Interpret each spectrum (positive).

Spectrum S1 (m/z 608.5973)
(224.2374 4) (236.2377 31)[C16H30N+] (250.2538 4)[C17H32N+] (254.2462 5)[C16H32NO+] (264.2675 2) (534.5238 2) (560.5755 3) (572.5797 9) (590.5870 100)[C39H76NO2+ loss of H2O] (591.3578 2) (591.5580 2) (608.5931 38)[C39H78NO3+ precursor]
Assignment: Tentatively the lipid Cer 39:1;O2 (C39H77NO3, [M+H]+). Elutes at 8.4 min.

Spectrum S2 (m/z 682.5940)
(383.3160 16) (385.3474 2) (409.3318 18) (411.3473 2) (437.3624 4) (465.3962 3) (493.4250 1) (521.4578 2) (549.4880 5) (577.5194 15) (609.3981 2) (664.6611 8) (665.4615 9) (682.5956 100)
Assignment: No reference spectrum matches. Candidate ion formulas, none certain: C48H76NO+, score 0.16. Elutes at 8.9 min.

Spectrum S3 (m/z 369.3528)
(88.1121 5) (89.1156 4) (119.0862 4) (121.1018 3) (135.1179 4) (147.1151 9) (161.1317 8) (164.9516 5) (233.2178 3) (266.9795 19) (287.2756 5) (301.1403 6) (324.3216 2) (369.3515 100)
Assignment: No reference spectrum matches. Formula: undetermined. Small ions: 161.1317 C12H17+, 121.1018 C9H13+, 119.0862 C9H11+, 88.1121 C5H14N+. Elutes at 8.6 min.

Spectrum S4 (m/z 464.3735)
(74.0968 100)[C4H12N+] (88.1107 2) (162.9488 4) (326.9924 4) (343.0137 10) (343.0326 3) (429.0992 5) (429.3639 6) (431.0794 3) (434.3363 7) (447.1205 8) (447.3086 3) (447.3951 6) (464.3723 100)[C28H50NO4+ precursor]
Assignment: Ion formula probably C28H50NO4+. This scan alone may not settle the call. Elutes at 8.8 min.

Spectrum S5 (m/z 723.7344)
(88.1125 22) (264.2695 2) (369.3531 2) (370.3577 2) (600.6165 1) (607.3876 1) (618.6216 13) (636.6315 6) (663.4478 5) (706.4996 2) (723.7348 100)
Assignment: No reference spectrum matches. Candidate ion formulas, none certain: C46H95N2O3+, score 0.27. Small ions: 88.1125 C5H14N+. Elutes at 8.7 min.

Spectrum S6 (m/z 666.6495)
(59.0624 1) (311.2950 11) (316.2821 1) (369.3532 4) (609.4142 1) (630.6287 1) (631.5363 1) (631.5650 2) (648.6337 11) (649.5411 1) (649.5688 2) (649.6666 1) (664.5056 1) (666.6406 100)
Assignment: Reads as inorganic or metal-containing ion. Elutes at 8.4 min.

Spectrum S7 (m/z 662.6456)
(266.2852 3) (278.2849 30)[C19H36N+] (296.2954 5)[C19H38NO+] (626.6243 11)[C43H80NO+ loss of 2 H2O] (644.6360 100)[C43H82NO2+ loss of H2O] (662.6472 39)[C43H84NO3+ precursor]
Assignment: Tentatively the lipid Cer 43:2;O2 (C43H83NO3, [M+H]+). Elutes at 8.6 min.

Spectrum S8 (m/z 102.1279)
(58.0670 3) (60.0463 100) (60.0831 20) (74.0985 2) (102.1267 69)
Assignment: Ion formula probably C6H16N+. Much of the strong signal is not assigned to this ion. Elutes at 8.6 min.

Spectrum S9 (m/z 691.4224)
(301.1401 30)[C16H22NaO4+] (413.2656 100)[C24H38NaO4+] (691.4165 37)[C40H60NaO8+ precursor]
Assignment: Ion formula probably C40H60NaO8+. This scan alone may not settle the call. Elutes at 8.3 min.

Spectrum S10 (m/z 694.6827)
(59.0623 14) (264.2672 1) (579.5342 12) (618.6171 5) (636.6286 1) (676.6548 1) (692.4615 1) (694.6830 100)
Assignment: Reads as inorganic or metal-containing ion. Elutes at 8.7 min.

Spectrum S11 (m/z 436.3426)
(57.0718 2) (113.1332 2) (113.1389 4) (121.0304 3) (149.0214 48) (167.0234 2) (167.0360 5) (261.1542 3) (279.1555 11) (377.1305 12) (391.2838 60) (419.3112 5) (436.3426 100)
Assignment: Composition C26H46NO4+; not identified further. This scan alone may not settle the call. Elutes at 8.5 min.

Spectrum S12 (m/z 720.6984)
(59.0624 6) (88.1112 1)[C5H14N+] (184.0737 2) (369.3507 1) (579.5345 18)[C38H70NNaO+•] (619.6247 3) (644.6298 1) (645.6395 1) (660.6146 1) (660.6483 1) (662.6642 1) (720.6973 100)[C48H91NNaO+ precursor]
Assignment: Ion formula probably C48H91NNaO+. This scan alone may not settle the call. Elutes at 8.7 min.

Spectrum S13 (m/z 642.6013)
(341.3050 19)[C21H41O3+] (607.5671 100)[C39H75O4+ loss of H2O + NH3] (625.5985 2) (642.6055 23)[C39H80NO5+ precursor]
Assignment: Ion formula probably C39H80NO5+. Elutes at 8.9 min.

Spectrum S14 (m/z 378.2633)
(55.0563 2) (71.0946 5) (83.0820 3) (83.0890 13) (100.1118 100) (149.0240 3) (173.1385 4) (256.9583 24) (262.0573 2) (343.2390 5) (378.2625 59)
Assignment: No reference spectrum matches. Candidate ion formulas, none certain: C22H36NO4+, score 0.23. Small ions: 100.1118 C6H14N+. Elutes at 8.7 min.

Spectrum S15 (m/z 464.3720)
(74.0971 62)[C4H12N+] (149.0217 2) (223.1696 2) (342.0117 3) (343.0244 12) (391.2858 3)[C24H39O4+ loss of C4H11N] (391.3079 2) (413.8332 2) (429.0940 4) (431.0967 15) (434.3286 2) (447.1172 17) (447.3820 3) (464.3745 100)[C28H50NO4+ precursor]
Assignment: Ion formula probably C28H50NO4+. This scan alone may not settle the call. Elutes at 8.3 min.

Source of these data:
Organism: Homo sapiens
Sample: treatment: subcutaneous leptin; clinical group: fatty liver disease (NAFLD); time: 1 month; method: positive mode QTOF; material: serum
Study: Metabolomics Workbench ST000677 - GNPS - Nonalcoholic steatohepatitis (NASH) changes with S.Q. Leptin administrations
Keywords: Metabolomics Workbench, ST000677, MS analysis
